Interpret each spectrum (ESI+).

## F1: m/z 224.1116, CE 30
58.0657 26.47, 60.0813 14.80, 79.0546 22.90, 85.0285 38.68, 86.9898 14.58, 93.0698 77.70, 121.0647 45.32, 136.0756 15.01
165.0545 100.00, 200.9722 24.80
Small ions: 136.0756 C8H10NO+, 121.0647 C8H9O+, 93.0698 C7H9+, 79.0546 C6H7+, 60.0813 C3H10N+, 58.0657 C3H8N+. The spectrum may be mixed. RT = 273 s

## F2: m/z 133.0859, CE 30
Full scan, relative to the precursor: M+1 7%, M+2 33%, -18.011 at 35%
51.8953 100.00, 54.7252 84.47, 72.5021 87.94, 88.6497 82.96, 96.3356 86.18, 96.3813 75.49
Tentative composition C6H13O3+. This scan alone may not settle the call. Some main peaks are unassigned, so the spectrum may be mixed. RT = 278 s

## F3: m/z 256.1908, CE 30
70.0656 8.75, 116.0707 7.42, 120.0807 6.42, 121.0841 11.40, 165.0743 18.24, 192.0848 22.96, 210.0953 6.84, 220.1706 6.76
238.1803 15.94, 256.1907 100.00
Ion formula C14H26NO3+; adduct and structure open. This scan alone may not settle the call. The spectrum may be mixed. RT = 282 s

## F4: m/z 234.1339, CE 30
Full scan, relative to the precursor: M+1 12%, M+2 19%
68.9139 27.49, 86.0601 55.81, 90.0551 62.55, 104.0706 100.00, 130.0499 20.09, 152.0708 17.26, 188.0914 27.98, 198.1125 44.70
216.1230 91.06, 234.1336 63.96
[M+H]+ of C10H19NO5; a weak lead is Hopantenic acid, CC(C)(CO)C(O)C(=O)NCCCC(=O)O or something close to it. RT = 285 s.
Possible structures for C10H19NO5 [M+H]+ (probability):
  Hopantenic acid, CC(C)(CO)C(O)C(=O)NCCCC(=O)O (0.33)
  CC(CNC(=O)C(O)C(C)(C)CO)C(=O)O (0.29)
  CC(CC(=O)O)NC(=O)C(O)C(C)(C)CO (0.03)
  not listed (0.35)
Fragment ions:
  m/z 234.1336 precursor
  m/z 216.1230 C10H18NO4+ (loss of H2O)
  m/z 198.1125 C10H16NO3+ (loss of 2 H2O)
  m/z 188.0914 C8H14NO4+ (loss of C2H6O)
  m/z 152.0708 C8H10NO2+ (loss of C2H10O3)
  m/z 130.0499 C5H8NO3+
  m/z 104.0706 C4H10NO2+
  m/z 90.0551 C3H8NO2+
  m/z 86.0601 C4H8NO+

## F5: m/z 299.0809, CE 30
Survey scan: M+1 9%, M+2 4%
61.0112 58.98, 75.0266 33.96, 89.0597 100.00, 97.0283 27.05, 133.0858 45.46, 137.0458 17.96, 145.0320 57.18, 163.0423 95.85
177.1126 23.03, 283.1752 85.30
Tentatively 5'-Methylthioinosine, CSCC1OC(n2cnc3c(=O)[nH]cnc32)C(O)C1O (C11H14N4O4S, [M+H]+). Likely class: 5'-deoxyribonucleosides. RT = 289 s.
Possible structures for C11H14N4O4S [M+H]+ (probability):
  5'-Methylthioinosine, CSCC1OC(n2cnc3c(=O)[nH]cnc32)C(O)C1O (0.66)
  CSC1OC(Cn2cnc3c(=O)[nH]cnc32)C(O)C1O (0.05)
  not listed (0.29)
Fragment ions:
  m/z 177.1126 C9H13N4+
  m/z 163.0423 C6H11O3S+
  m/z 145.0320 C6H9O2S+
  m/z 137.0458 C5H5N4O+
  m/z 97.0283 C5H5O2+
  m/z 89.0597 C4H9O2+
  m/z 75.0266 C3H7S+
  m/z 61.0112 C2H5S+

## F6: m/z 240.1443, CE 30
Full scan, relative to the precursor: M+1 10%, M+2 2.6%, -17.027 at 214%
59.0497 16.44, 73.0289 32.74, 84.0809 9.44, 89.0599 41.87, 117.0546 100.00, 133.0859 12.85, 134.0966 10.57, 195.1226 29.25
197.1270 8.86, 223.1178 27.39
Ion formula C9H22NO6+; adduct and structure open. Likely class: Carboxylic acids and derivatives. This scan alone may not settle the call. RT = 296 s.
Fragment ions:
  m/z 223.1178 C9H19O6+ (loss of NH3)
  m/z 195.1226 C8H19O5+ (loss of CH3NO)
  m/z 117.0546 C5H9O3+
  m/z 89.0599 C4H9O2+
  m/z 73.0289 C3H5O2+
  m/z 59.0497 C3H7O+

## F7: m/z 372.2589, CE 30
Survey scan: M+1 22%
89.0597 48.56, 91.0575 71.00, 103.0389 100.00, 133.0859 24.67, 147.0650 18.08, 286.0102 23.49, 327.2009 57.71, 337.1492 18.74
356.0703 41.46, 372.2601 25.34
Tentative composition C16H38NO8+. RT = 298 s.
Fragment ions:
  m/z 372.2601 precursor
  m/z 327.2009 C14H31O8+ (loss of C2H7N)
  m/z 147.0650 C6H11O4+
  m/z 103.0389 C4H7O3+
  m/z 89.0597 C4H9O2+

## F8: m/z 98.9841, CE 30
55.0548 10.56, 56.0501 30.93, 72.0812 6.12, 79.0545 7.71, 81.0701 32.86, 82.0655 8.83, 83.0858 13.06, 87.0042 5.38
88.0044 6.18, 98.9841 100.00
Unknown. The spectrum may be mixed. RT = 308 s

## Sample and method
Acquired on: Thermo Scientific Q Exactive Plus
Accession: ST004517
